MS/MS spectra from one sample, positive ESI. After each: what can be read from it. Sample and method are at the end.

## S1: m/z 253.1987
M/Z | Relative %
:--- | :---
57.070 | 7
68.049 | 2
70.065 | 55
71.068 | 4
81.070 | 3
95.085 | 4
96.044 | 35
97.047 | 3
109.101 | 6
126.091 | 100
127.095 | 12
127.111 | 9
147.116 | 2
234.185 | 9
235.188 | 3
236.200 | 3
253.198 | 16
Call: The ion is C15H26NO2+. What was isolated is the M+1 isotope of that ion. Estimated probability 0.98. Retention 9.5 min.

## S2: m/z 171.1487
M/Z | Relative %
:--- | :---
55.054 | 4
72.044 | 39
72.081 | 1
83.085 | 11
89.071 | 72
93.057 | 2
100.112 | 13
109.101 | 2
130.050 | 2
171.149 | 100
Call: Likely formula C9H18N2O ([M+H]+, ion C9H19N2O+). Estimated probability 0.88. Retention 9.5 min.
Peaks: 171.149 = precursor | 100.112 = C6H14N+ loss of C3H5NO | 89.071 = C3H9N2O+ loss of C6H10 | 83.085 = C6H11+ loss of C3H8N2O | 72.044 = C3H6NO+ loss of C6H13N | 55.054 = C4H7+ loss of C5H12N2O
Ranked candidates for C9H18N2O [M+H]+: 3-Cyclohexyl-1,1-dimethylurea, CN(C)C(=O)NC1CCCCC1 (0.27) | something else (0.73)

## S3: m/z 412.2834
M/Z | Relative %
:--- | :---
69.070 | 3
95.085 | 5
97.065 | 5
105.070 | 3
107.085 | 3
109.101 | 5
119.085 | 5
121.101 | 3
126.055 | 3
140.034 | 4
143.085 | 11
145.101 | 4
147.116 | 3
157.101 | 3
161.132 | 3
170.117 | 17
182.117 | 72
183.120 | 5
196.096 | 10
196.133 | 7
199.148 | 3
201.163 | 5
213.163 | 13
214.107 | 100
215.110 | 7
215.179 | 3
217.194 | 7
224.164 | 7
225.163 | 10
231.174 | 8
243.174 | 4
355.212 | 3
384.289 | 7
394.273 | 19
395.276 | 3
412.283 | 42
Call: The ion is C26H38NO3+. Likely class: Prenol lipids. Estimated probability 0.99. Retention 9.5 min.
Peaks: 412.283 = precursor | 394.273 = C26H36NO2+ loss of H2O | 384.289 = C25H38NO2+ loss of CO | 231.174 = C16H23O+ loss of C10H15NO2 | 225.163 = C17H21+ loss of C9H17NO3 | 224.164 = C13H22NO2+ loss of C13H16O | 217.194 = C16H25+ loss of C10H13NO3 | 213.163 = C16H21+ loss of C10H17NO3 | 201.163 = C15H21+ | 196.133 = C11H18NO2+ | 196.096 = C10H14NO3+ | 182.117 = C10H16NO2+ | 170.117 = C9H16NO2+ | 143.085 = C11H11+ | 119.085 = C9H11+ | 109.101 = C8H13+ | 97.065 = C6H9O+ | 95.085 = C7H11+

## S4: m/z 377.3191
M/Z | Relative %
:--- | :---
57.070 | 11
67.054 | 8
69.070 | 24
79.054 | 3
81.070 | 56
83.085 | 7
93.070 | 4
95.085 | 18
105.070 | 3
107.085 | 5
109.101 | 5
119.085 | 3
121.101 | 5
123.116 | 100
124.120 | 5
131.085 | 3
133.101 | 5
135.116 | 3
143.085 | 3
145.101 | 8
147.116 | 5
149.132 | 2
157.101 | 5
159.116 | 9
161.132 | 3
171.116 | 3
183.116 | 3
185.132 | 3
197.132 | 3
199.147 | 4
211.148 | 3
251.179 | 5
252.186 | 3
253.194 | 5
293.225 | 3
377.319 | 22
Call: Likely formula C28H44O2 ([M+H-2H2O]+, ion C28H41+). Likely class: Steroids and steroid derivatives. Estimated probability 0.76. Retention 9.5 min.
Peaks: 377.319 = precursor | 253.194 = C19H25+ loss of C9H16 | 251.179 = C19H23+ loss of C9H18 | 159.116 = C12H15+ | 157.101 = C12H13+ | 147.116 = C11H15+ | 145.101 = C11H13+ | 133.101 = C10H13+ | 123.116 = C9H15+ | 121.101 = C9H13+ | 109.101 = C8H13+ | 107.085 = C8H11+ | 95.085 = C7H11+ | 83.085 = C6H11+ | 81.070 = C6H9+ | 69.070 = C5H9+ | 67.054 = C5H7+ | 57.070 = C4H9+
Ranked candidates for C28H44O2 [M+H-2H2O]+: 5,6-Epoxyergosterol, CC(C)C(C)C=CC(C)C1CCC2C3=CC4OC45CC(O)CCC5(C)C3CCC21C (0.19) | CC(C)C(C)C=CC(C)C1CCC2C3=CCC4(O)CC(O)CCC4(C)C3=CCC21C (in silico) (0.04) | CC(C)C(C)C=CC(C)C1CCC2C3=CC(O)C4=CC(O)CCC4(C)C3CCC21C (in silico) (0.04) | something else (0.73)

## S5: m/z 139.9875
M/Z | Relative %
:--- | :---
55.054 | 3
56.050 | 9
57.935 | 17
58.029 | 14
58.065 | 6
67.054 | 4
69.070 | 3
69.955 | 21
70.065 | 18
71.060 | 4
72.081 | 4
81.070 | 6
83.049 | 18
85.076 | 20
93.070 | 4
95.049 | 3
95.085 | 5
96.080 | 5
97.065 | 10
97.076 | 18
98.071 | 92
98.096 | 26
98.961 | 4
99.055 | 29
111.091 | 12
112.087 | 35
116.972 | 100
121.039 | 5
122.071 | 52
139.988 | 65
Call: No confident match or formula. Retention 9.5 min.

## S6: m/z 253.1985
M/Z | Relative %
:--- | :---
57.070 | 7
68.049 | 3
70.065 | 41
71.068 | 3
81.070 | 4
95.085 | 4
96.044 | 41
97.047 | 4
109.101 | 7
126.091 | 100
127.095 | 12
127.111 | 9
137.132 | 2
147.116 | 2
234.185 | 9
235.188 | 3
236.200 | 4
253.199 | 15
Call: The ion is C15H26NO2+. What was isolated is the M+1 isotope of that ion. Estimated probability 0.98. Retention 9.6 min.

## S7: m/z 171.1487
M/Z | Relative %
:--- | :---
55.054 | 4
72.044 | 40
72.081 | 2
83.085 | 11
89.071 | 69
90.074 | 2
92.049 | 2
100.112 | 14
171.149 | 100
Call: Likely formula C9H18N2O ([M+H]+, ion C9H19N2O+). Estimated probability 0.89. Retention 9.7 min.
Peaks: 171.149 = precursor | 100.112 = C6H14N+ loss of C3H5NO | 89.071 = C3H9N2O+ loss of C6H10 | 83.085 = C6H11+ loss of C3H8N2O | 72.044 = C3H6NO+ loss of C6H13N | 55.054 = C4H7+ loss of C5H12N2O
Ranked candidates for C9H18N2O [M+H]+: 3-Cyclohexyl-1,1-dimethylurea, CN(C)C(=O)NC1CCCCC1 (0.28) | something else (0.72)

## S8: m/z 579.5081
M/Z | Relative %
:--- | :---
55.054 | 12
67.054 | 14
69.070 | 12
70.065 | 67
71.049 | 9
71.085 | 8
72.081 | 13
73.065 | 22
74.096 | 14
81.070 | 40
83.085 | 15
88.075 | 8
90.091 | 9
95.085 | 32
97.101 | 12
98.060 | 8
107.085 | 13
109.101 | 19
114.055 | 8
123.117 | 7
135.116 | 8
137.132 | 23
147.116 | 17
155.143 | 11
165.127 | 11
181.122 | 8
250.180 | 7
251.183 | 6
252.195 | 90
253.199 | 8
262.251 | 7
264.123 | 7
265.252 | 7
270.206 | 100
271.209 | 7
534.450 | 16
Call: Neutral losses: C2H7N to 534.450. Ranked ion formulas (unconfirmed): C35H67N2O4+, score 0.79. Under C35H67N2O4+: assigned ions: 534.450 C33H60NO4+, 270.206 C15H28NO3+, 265.252 C18H33O+, 262.251 C18H32N+, 252.195 C15H26NO2+, 250.180 C15H24NO2+, 181.122 C11H17O2+, 165.127 C11H17O+, 155.143 C10H19O+, 147.116 C11H15+, 137.132 C10H17+, 135.116 C10H15+, 123.117 C9H15+, 114.055 C5H8NO2+, 109.101 C8H13+, 107.085 C8H11+, 98.060 C5H8NO+, 97.101 C7H13+, 95.085 C7H11+, 90.091 C4H12NO+, 88.075 C4H10NO+, 83.085 C6H11+, 81.070 C6H9+, 74.096 C4H12N+, 73.065 C4H9O+, 72.081 C4H10N+, 71.085 C5H11+, 71.049 C4H7O+, 70.065 C4H8N+, 69.070 C5H9+, 67.054 C5H7+, 55.054 C4H7+. Retention 9.7 min.

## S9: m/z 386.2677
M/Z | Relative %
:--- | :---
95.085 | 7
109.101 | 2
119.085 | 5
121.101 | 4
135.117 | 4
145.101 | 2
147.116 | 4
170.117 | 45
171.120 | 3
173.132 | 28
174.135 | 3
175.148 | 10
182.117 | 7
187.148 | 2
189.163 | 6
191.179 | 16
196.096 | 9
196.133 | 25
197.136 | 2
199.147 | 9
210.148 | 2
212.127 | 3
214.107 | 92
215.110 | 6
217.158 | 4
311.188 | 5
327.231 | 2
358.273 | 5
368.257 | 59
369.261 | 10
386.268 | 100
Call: Likely formula C24H35NO3 ([M+H]+, ion C24H36NO3+). Estimated probability 0.92. Retention 9.8 min.
Peaks: 386.268 = precursor | 368.257 = C24H34NO2+ loss of H2O | 358.273 = C23H36NO2+ loss of CO | 217.158 = C15H21O+ loss of C9H15NO2 | 199.147 = C15H19+ loss of C9H17NO3 | 196.133 = C11H18NO2+ loss of C13H18O | 196.096 = C10H14NO3+ loss of C14H22 | 191.179 = C14H23+ loss of C10H13NO3 | 189.163 = C14H21+ loss of C10H15NO3 | 182.117 = C10H16NO2+ | 175.148 = C13H19+ | 173.132 = C13H17+ | 170.117 = C9H16NO2+ | 147.116 = C11H15+ | 135.117 = C10H15+ | 121.101 = C9H13+ | 119.085 = C9H11+ | 95.085 = C7H11+

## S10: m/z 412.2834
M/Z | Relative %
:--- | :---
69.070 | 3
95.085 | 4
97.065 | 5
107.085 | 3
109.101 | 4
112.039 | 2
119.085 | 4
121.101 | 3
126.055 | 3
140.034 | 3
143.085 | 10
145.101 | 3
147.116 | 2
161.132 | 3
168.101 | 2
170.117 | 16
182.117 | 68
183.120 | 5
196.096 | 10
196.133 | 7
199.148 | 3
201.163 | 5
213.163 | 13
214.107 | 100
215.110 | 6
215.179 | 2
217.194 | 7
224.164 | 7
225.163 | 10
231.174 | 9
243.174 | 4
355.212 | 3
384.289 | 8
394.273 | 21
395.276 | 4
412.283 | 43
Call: The ion is C26H38NO3+. Likely class: Prenol lipids. Estimated probability 0.99. Retention 9.8 min.
Peaks: 412.283 = precursor | 394.273 = C26H36NO2+ loss of H2O | 384.289 = C25H38NO2+ loss of CO | 243.174 = C17H23O+ loss of C9H15NO2 | 231.174 = C16H23O+ loss of C10H15NO2 | 225.163 = C17H21+ loss of C9H17NO3 | 224.164 = C13H22NO2+ loss of C13H16O | 217.194 = C16H25+ loss of C10H13NO3 | 213.163 = C16H21+ loss of C10H17NO3 | 201.163 = C15H21+ | 196.133 = C11H18NO2+ | 196.096 = C10H14NO3+ | 182.117 = C10H16NO2+ | 170.117 = C9H16NO2+ | 143.085 = C11H11+ | 119.085 = C9H11+ | 109.101 = C8H13+ | 97.065 = C6H9O+

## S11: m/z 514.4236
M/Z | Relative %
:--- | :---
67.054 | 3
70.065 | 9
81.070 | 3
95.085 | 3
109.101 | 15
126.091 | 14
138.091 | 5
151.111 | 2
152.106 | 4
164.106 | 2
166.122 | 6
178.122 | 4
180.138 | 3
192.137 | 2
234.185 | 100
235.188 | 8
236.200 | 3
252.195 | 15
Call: Best ion formula, uncertain: C33H56NO3+. Estimated probability 0.82. Retention 9.9 min.
Peaks: 252.195 = C15H26NO2+ | 234.185 = C15H24NO+ | 178.122 = C11H16NO+ | 166.122 = C10H16NO+ | 152.106 = C9H14NO+ | 138.091 = C8H12NO+ | 126.091 = C7H12NO+ | 109.101 = C8H13+ | 70.065 = C4H8N+

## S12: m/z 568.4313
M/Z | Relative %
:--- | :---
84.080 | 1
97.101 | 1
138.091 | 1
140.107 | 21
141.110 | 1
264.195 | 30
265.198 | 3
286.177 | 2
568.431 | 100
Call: Likely formula C34H59NO4 ([M+Na]+, ion C34H59NNaO4+). Another ion of the same compound would help confirm this. Estimated probability 0.78. Retention 10.0 min.
Peaks: 568.431 = precursor | 286.177 = C16H25NNaO2+ | 264.195 = C16H26NO2+ | 140.107 = C8H14NO+

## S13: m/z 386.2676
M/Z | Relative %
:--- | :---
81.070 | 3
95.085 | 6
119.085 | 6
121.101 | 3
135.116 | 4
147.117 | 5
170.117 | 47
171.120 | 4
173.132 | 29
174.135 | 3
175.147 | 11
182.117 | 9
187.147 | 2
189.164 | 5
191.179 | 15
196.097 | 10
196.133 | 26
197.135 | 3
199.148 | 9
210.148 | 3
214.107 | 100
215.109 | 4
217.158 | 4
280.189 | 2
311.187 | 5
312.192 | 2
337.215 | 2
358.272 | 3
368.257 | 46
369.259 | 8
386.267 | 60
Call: Likely formula C24H35NO3 ([M+H]+, ion C24H36NO3+). Estimated probability 0.92. Retention 10.0 min.
Peaks: 386.267 = precursor | 368.257 = C24H34NO2+ loss of H2O | 217.158 = C15H21O+ loss of C9H15NO2 | 199.148 = C15H19+ loss of C9H17NO3 | 196.133 = C11H18NO2+ loss of C13H18O | 196.097 = C10H14NO3+ loss of C14H22 | 191.179 = C14H23+ loss of C10H13NO3 | 189.164 = C14H21+ loss of C10H15NO3 | 182.117 = C10H16NO2+ | 175.147 = C13H19+ | 173.132 = C13H17+ | 170.117 = C9H16NO2+ | 147.117 = C11H15+ | 135.116 = C10H15+ | 119.085 = C9H11+ | 95.085 = C7H11+

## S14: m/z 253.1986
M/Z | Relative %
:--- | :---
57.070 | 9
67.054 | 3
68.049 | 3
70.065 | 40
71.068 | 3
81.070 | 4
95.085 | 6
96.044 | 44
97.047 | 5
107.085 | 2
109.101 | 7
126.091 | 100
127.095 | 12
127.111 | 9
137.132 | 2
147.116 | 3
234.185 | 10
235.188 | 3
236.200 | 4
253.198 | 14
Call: The ion is C15H26NO2+. What was isolated is the M+1 isotope of that ion. Estimated probability 0.98. Retention 10.0 min.

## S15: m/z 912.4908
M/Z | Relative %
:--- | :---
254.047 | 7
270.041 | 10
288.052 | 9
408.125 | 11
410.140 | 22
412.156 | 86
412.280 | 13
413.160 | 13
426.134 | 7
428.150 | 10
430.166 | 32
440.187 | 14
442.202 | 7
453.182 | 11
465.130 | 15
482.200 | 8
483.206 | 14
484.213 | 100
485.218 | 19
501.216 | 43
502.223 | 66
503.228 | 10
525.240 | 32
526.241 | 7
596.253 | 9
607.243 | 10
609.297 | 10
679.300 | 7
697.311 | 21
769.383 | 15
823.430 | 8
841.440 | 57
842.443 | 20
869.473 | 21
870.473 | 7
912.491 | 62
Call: Best ion formula, uncertain: C46H74NO17+. Another ion of the same compound would help confirm this. Estimated probability 0.54. Retention 10.1 min.
Peaks: 912.491 = precursor | 869.473 = C44H71NO16+• | 596.253 = C25H42NO15+ | 525.240 = C22H39NO13+• | 501.216 = C20H37O14+ | 483.206 = C20H35O13+ | 482.200 = C23H32NO10+ | 453.182 = C15H33O15+ | 442.202 = C28H28NO4+ | 412.280 = C23H40O6+• | 410.140 = C16H26O12+• | 408.125 = C16H24O12+•

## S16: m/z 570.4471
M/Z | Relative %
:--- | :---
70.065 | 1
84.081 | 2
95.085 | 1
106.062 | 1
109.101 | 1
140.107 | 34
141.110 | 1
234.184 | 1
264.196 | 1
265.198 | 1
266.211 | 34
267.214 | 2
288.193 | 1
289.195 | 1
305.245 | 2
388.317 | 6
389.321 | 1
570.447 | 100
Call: Best ion formula, uncertain: C34H61NNaO4+. Estimated probability 0.71. Retention 10.1 min.
Peaks: 570.447 = precursor | 388.317 = C23H43NNaO2+ loss of C11H18O2 | 305.245 = C18H34NaO2+ | 288.193 = C16H27NNaO2+ | 266.211 = C16H28NO2+ | 140.107 = C8H14NO+ | 84.081 = C5H10N+

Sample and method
Organism listed for the study: Alternaria
Acquired on: Q Exactive
Preparation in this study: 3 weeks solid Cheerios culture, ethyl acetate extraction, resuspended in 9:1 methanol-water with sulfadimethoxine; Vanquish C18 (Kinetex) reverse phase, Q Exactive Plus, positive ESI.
Material: fungal culture extract
Extract: ethyl acetate
Time: 3 weeks
Method: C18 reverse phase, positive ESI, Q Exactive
Dataset: Chemical and Genetic Fungal Diversity
MassIVE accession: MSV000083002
